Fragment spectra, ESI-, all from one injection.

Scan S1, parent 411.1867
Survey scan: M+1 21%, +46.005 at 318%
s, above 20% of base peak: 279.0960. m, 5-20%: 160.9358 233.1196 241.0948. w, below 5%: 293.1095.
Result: Tentative composition C17H31O11-. This scan alone may not settle the call. Retention 38.7 min. Energy setting: 35.

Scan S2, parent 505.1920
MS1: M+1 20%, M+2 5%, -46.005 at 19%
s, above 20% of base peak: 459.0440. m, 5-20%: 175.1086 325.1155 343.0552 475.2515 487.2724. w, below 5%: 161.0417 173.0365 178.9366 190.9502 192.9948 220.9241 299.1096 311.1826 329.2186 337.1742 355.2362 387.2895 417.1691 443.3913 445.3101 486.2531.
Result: Tentative composition C22H33O13-. This scan alone may not settle the call. Much of the strong signal is not assigned to this ion. Retention 39.1 min. Energy setting: 35.

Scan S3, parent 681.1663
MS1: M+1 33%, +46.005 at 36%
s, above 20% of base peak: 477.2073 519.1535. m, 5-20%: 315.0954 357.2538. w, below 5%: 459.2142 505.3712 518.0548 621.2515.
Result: Tentative composition C30H33O18-. This scan alone may not settle the call. Much of the strong signal is not assigned to this ion. Retention 39.3 min. Energy setting: 35.

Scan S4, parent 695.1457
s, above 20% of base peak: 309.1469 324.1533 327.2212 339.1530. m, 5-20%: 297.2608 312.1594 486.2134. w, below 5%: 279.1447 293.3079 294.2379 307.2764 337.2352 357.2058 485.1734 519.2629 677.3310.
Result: Tentative composition C30H31O19-. This scan alone may not settle the call. Much of the strong signal is not assigned to this ion. The spectrum may be mixed. Retention 39.3 min. Energy setting: 35.

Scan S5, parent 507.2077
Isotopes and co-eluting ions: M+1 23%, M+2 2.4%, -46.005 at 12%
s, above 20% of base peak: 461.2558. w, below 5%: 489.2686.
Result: Tentative composition C22H35O13-. This scan alone may not settle the call. Much of the strong signal is not assigned to this ion. Retention 39.4 min. Energy setting: 35.

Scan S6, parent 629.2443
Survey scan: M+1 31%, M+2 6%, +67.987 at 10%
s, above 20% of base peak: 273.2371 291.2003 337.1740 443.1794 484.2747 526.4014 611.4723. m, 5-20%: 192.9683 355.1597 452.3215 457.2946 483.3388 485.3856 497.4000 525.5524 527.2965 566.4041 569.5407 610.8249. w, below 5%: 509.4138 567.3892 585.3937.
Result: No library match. Candidate ion formulas, none certain: C34H37N4O6S-, score 0.10. Retention 39.7 min. Energy setting: 35.

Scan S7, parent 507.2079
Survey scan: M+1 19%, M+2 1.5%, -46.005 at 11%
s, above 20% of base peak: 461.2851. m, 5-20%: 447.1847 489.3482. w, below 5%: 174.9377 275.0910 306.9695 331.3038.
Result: Tentative composition C22H35O13-. This ion alone may not settle the call. Much of the strong signal is not assigned to this ion. Retention 39.8 min. Energy setting: 35.

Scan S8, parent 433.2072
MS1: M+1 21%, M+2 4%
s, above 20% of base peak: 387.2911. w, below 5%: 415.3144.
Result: Tentative composition C20H33O10-. This scan alone may not settle the call. Much of the strong signal is not assigned to this ion. Retention 40.1 min. Energy setting: 35.

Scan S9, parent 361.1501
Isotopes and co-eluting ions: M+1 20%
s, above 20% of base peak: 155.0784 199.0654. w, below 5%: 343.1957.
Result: Tentative composition C16H25O9-. This scan alone may not settle the call. Much of the strong signal is not assigned to this ion. Retention 40.1 min. Energy setting: 35.

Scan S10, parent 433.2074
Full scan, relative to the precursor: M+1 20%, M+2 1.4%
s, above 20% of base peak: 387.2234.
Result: Tentative composition C20H33O10-. This scan alone may not settle the call. Much of the strong signal is not assigned to this ion. Retention 40.1 min. Energy setting: 35.

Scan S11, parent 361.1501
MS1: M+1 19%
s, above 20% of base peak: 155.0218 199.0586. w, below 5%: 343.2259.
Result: Tentative composition C16H25O9-. This scan alone may not settle the call. Much of the strong signal is not assigned to this ion. Retention 40.1 min. Energy setting: 35.

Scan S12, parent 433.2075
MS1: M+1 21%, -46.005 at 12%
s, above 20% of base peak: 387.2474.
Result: Tentative composition C20H33O10-. This scan alone may not settle the call. Much of the strong signal is not assigned to this ion. Retention 40.1 min. Energy setting: 35.

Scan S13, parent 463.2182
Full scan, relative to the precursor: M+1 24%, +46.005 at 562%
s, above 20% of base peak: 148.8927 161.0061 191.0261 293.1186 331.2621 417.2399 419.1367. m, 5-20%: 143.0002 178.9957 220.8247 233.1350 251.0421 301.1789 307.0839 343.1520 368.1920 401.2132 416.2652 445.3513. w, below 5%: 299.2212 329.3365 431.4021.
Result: Tentative composition C21H35O11-. This scan alone may not settle the call. Much of the strong signal is not assigned to this ion. Retention 40.1 min. Energy setting: 35.

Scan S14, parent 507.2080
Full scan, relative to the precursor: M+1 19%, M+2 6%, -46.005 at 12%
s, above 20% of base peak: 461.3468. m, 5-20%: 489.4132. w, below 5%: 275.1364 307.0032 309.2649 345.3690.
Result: Tentative composition C22H35O13-. This ion alone may not settle the call. Much of the strong signal is not assigned to this ion. Retention 40.2 min. Energy setting: 35.

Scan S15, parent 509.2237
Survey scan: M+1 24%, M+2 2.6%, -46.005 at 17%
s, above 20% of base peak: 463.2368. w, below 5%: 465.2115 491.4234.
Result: Tentative composition C22H37O13-. This ion alone may not settle the call. Much of the strong signal is not assigned to this ion. Retention 40.2 min. Energy setting: 35.

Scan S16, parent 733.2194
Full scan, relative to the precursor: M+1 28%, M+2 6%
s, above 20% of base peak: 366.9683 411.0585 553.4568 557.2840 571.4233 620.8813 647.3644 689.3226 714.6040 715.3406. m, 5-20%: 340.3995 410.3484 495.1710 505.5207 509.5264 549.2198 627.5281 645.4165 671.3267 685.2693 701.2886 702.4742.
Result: Tentative composition C31H41O20-. Much of the strong signal is not assigned to this ion. Retention 40.5 min. Energy setting: 35.

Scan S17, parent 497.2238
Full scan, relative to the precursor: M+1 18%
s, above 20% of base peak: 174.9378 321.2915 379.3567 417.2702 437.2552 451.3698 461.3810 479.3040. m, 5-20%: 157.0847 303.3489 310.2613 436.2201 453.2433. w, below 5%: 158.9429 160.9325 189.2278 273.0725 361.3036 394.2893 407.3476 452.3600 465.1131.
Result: Tentative composition C21H37O13-. This scan alone may not settle the call. Much of the strong signal is not assigned to this ion. Retention 40.6 min. Energy setting: 35.

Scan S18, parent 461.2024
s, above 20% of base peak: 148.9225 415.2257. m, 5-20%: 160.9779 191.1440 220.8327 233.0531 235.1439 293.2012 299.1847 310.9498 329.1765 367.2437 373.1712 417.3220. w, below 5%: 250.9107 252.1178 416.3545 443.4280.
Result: Tentative composition C21H33O11-. This scan alone may not settle the call. Much of the strong signal is not assigned to this ion. The spectrum may be mixed. Retention 41.1 min. Energy setting: 35.

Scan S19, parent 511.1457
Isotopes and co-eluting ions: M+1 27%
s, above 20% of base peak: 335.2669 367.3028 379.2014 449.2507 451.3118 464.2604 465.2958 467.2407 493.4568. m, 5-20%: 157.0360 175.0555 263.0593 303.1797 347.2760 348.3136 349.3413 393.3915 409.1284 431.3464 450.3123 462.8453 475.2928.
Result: Tentative composition C23H27O13-. Much of the strong signal is not assigned to this ion. Retention 41.1 min. Energy setting: 35.

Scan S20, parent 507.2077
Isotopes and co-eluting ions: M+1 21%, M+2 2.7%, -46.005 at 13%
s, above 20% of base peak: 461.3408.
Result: Tentative composition C22H35O13-. This ion alone may not settle the call. Much of the strong signal is not assigned to this ion. Retention 41.2 min. Energy setting: 35.

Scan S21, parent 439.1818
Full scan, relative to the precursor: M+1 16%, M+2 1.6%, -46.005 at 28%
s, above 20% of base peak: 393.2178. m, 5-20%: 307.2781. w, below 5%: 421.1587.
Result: Tentative composition C18H31O12-. Much of the strong signal is not assigned to this ion. Retention 41.3 min. Energy setting: 35.

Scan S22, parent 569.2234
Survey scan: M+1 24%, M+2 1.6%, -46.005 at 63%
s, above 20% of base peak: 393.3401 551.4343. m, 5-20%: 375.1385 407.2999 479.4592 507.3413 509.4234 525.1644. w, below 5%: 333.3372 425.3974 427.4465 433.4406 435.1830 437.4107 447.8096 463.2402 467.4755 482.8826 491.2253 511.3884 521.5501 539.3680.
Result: Tentative composition C27H37O13-. This ion alone may not settle the call. Much of the strong signal is not assigned to this ion. Retention 41.3 min. Energy setting: 35.

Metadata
Listed for the study as a whole: Petroselinum crispum, blank sample
Mass spectrometer: LTQ-FT (Thermo Fisher Scientific)
Sample: tissue: shoot; organism: Petroselinum crispum; treatment: cultivation shelf grown, 15N labeled; cultivar: Paramount
Project: LC-MS analysis of parsley
Repository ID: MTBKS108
